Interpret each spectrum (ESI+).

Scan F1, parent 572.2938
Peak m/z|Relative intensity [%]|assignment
229.1537|100|C11H21N2O3+
86.0915|25|
245.0773|24|C9H13N2O6+
70.0597|23|
217.0811|21|C8H13N2O5+
120.0768|18|
136.0719|18|
129.1010|17|
230.1571|15|
199.0707|11|C8H11N2O4+
Assignment: Ion formula C25H42N5O10+; adduct and structure open. Class: Carboxylic acids and derivatives. A better scan would help confirm this. Retention 218 s.

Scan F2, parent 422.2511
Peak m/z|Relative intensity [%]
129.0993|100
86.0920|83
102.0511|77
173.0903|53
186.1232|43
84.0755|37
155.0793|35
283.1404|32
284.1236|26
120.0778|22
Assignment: No confident formula. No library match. Retention 217 s.

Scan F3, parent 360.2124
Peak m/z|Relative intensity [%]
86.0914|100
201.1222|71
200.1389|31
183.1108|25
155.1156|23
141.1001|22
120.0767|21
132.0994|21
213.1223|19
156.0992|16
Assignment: Tentative composition C16H30N3O6+. A better scan would help confirm this. Retention 218 s.

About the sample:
Sample origin: Homo sapiens
Instrument: maXis
Sample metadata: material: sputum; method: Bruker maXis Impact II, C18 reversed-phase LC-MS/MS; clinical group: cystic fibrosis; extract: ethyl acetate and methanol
Title: Longitudinal CF Sputum Samples
Tags: Cystic Fibrosis
